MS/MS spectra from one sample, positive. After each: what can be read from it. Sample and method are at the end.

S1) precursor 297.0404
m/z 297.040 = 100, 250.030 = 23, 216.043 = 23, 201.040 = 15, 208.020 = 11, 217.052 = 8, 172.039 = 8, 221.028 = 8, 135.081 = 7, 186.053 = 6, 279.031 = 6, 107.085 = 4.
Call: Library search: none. Formula: undetermined. Retention 4.9 min.

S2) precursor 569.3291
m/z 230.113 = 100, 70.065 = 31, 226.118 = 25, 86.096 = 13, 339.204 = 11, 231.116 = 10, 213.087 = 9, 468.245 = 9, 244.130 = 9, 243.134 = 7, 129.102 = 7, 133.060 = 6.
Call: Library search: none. Formula: undetermined. Fragments with one fitting formula: 86.096 C5H12N+, 70.065 C4H8N+. Retention 5.0 min.

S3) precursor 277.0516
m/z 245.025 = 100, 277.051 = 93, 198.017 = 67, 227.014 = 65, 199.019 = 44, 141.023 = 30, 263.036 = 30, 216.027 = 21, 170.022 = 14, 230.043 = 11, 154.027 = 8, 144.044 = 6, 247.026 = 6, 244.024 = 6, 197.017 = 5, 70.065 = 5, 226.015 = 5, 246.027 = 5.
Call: Reads as calcium adduct ion (CaC10H18O4Cl+). Confidence 0.58. Retention 5.2 min.

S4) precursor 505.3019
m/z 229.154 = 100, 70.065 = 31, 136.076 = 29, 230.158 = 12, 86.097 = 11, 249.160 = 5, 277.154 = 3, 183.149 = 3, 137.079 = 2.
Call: [M+H]+ of C26H40N4O6; a weak lead is CCC(C)C(NC(=O)C1CCCN1C(=O)C(NC(=O)C(N)Cc1ccc(O)cc1)C(C)CC)C(=O)O or something close to it. Confidence 0.53. Retention 5.3 min.
Peak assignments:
  249.160 C14H21N2O2+
  229.154 C11H21N2O3+
  136.076 C8H10NO+
  86.097 C5H12N+
  70.065 C4H8N+

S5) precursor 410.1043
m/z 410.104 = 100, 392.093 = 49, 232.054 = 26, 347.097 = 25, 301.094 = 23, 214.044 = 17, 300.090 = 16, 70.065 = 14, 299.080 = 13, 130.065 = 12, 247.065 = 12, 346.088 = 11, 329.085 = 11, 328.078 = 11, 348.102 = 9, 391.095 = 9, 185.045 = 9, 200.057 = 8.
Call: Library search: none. Formula: undetermined. Precursor loses H2O to 392.093, CH2O2 + H2O to 346.088. Fragments with one fitting formula: 130.065 C9H8N+, 70.065 C4H8N+. Retention 5.3 min.

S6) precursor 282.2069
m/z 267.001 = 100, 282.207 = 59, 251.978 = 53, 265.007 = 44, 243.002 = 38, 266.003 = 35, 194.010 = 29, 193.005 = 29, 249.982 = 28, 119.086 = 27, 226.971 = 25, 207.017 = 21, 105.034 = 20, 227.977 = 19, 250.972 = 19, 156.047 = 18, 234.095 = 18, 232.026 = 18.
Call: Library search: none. Formula: undetermined. Fragments with one fitting formula: 119.086 C9H11+. Retention 6.7 min.

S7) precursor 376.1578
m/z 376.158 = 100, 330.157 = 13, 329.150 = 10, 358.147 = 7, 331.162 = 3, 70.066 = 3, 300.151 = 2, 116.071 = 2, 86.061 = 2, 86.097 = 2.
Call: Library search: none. Formula: undetermined. Precursor loses H2O to 358.147. Fragments with one fitting formula: 116.071 C5H10NO2+, 86.097 C5H12N+, 86.061 C4H8NO+, 70.066 C4H8N+. Retention 6.7 min.

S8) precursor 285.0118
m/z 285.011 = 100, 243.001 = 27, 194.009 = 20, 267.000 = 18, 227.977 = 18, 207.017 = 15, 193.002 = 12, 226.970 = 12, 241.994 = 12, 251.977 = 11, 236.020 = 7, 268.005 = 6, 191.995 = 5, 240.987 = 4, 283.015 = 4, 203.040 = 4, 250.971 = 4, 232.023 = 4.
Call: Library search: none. Formula: undetermined. Precursor loses H2O to 267.000, C2H2O to 243.001. Retention 6.8 min.

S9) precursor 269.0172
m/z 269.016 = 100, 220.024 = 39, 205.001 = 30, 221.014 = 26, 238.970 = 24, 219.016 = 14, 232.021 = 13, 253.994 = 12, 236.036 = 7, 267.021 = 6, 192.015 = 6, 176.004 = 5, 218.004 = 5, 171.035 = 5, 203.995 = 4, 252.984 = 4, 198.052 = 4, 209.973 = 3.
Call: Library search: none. Formula: undetermined. Precursor loses CH4S to 221.014, CH2O2 + H2O to 205.001. Retention 7.2 min.

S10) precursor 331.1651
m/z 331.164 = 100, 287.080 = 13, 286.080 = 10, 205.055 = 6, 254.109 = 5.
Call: Best ion formula, uncertain: C18H23N2O4+. Retention 7.4 min.

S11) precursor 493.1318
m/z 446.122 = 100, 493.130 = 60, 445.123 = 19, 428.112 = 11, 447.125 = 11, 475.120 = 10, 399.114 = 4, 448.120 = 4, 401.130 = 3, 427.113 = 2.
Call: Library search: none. Candidate ion formulas, none certain: C25H22FN4O4S+ (score 0.25, explains 86%); C22H20F3N4O6+ (score 0.20, explains 86%). Retention 8.5 min.

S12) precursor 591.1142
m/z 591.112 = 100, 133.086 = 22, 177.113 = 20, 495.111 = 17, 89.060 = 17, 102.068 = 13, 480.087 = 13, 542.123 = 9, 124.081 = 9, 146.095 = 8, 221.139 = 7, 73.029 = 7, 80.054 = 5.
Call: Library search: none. Formula: undetermined. Fragments with one fitting formula: 89.060 C4H9O2+, 73.029 C3H5O2+. Retention 8.5 min.

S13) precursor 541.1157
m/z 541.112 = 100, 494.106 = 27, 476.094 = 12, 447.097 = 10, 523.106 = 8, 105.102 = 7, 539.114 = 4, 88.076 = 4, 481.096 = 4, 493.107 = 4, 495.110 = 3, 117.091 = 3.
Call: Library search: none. Formula: undetermined. Precursor loses H2O to 523.106, C2H4O2 to 481.096. Fragments with one fitting formula: 105.102 C4H13N2O+, 88.076 C4H10NO+. Retention 8.5 min.

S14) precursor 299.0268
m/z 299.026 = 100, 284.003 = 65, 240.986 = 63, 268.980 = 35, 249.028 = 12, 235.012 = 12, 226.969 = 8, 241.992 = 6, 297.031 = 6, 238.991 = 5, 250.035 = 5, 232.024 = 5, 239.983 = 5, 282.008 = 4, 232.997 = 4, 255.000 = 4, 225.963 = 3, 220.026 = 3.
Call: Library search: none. Candidate ion formulas, none certain: C7H12N2O9P+ (score 0.14, explains 76%). Retention 9.7 min.

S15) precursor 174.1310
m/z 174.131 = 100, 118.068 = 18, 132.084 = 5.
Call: Composition C9H20NS+; not identified further. Confidence 0.99. Retention 9.8 min.
Peak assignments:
  174.131 precursor
  132.084 C6H14NS+ (loss of C3H6)
  118.068 C5H12NS+ (loss of C4H8)

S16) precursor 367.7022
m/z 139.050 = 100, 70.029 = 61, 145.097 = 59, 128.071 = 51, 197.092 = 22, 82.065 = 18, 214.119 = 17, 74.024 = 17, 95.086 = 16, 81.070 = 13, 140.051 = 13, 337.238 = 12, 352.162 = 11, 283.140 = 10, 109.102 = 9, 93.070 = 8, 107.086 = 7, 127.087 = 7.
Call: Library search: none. Formula: undetermined. Fragments with one fitting formula: 145.097 C6H13N2O2+, 139.050 C6H7N2O2+, 127.087 C6H11N2O+, 109.102 C8H13+, 107.086 C8H11+, 95.086 C7H11+, 93.070 C7H9+, 82.065 C5H8N+, 81.070 C6H9+, 74.024 C2H4NO2+, 70.029 C3H4NO+. Retention 9.9 min.

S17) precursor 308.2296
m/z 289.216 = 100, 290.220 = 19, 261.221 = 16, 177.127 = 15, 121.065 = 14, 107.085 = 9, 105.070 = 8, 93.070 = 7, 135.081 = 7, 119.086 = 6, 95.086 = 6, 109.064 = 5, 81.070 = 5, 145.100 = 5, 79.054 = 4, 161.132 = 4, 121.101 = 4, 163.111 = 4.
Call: Best ion formula, uncertain: C19H31O3+. What was isolated is the M+1 isotope of that ion. Confidence 0.77. Retention 10.0 min.

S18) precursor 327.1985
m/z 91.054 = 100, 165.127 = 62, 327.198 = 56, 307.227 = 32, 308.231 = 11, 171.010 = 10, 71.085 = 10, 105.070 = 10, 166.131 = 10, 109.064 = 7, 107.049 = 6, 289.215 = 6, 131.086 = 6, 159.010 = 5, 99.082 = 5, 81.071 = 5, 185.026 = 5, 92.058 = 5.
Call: [M+H]+ of C18H30O3S; a weak lead is Dodecylbenzenesulfonic acid, CCCCCCCCCCCCc1ccc(S(=O)(=O)O)cc1 or something close to it. Confidence 0.53. Retention 11.2 min.
Peak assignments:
  327.198 precursor
  185.026 C8H9O3S+
  171.010 C7H7O3S+
  165.127 C11H17O+
  159.010 C6H7O3S+
  131.086 C10H11+
  109.064 C7H9O+
  107.049 C7H7O+
  105.070 C8H9+
  91.054 C7H7+
  81.071 C6H9+
  71.085 C5H11+
Candidates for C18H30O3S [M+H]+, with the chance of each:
  Dodecylbenzenesulfonic acid, CCCCCCCCCCCCc1ccc(S(=O)(=O)O)cc1 0.53
  not listed 0.47

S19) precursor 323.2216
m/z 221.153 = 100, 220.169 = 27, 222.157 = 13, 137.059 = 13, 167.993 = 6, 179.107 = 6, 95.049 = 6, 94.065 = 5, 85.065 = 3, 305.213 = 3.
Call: Best ion formula, uncertain: C19H31O4+. Confidence 0.60. Retention 11.8 min.
Peak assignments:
  221.153 C14H21O2+
  179.107 C11H15O2+
  137.059 C8H9O2+
  95.049 C6H7O+

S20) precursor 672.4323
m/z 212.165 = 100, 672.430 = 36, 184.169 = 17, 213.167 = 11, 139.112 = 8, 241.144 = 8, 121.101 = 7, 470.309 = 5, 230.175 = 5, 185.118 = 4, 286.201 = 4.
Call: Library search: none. Candidate ion formulas, none certain: C35H62NO11+ (score 0.69, explains 90%). Assuming C35H62NO11+: main product ions: 286.201 C15H28NO4+, 241.144 C13H21O4+, 230.175 C12H24NO3+, 212.165 C12H22NO2+, 185.118 C10H17O3+, 184.169 C11H22NO+, 139.112 C9H15O+, 121.101 C9H13+. Retention 11.9 min.

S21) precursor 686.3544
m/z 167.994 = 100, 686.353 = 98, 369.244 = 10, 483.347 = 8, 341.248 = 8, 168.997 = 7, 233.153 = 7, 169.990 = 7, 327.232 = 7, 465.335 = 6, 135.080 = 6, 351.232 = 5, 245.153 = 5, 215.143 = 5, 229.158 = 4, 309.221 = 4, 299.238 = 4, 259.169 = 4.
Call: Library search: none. Candidate ion formulas, none certain: C37H52NO11+ (score 0.52, explains 92%). Assuming C37H52NO11+: assigned ions: 483.347 C31H47O4+, 465.335 C31H45O3+, 369.244 C24H33O3+, 351.232 C24H31O2+, 341.248 C23H33O2+, 327.232 C22H31O2+, 309.221 C22H29O+, 299.238 C21H31O+, 259.169 C17H23O2+, 245.153 C16H21O2+, 233.153 C15H21O2+, 229.158 C16H21O+, 215.143 C15H19O+, 135.080 C9H11O+. Retention 14.9 min.

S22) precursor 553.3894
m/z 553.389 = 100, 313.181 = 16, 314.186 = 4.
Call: Likely formula C30H58O5S ([M+Na]+, ion C30H58NaO5S+). Another ion of the same compound would help confirm this. Confidence 0.93. Retention 19.5 min.
Peak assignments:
  553.389 precursor
  313.181 C15H30NaO3S+

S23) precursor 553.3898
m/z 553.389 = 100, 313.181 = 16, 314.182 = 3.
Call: Likely formula C30H58O5S ([M+Na]+, ion C30H58NaO5S+). Another ion of the same compound would help confirm this. Confidence 0.93. Retention 19.5 min.
Peak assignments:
  553.389 precursor
  313.181 C15H30NaO3S+

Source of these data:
Organism or sample type: Burkholderia cenocepacia
Mass spectrometer: impact II
Medium: M9 minimal medium
Strain: J2315
Genotype: wild type
Method: positive mode, impact II
Extract: C18 SPE
Title: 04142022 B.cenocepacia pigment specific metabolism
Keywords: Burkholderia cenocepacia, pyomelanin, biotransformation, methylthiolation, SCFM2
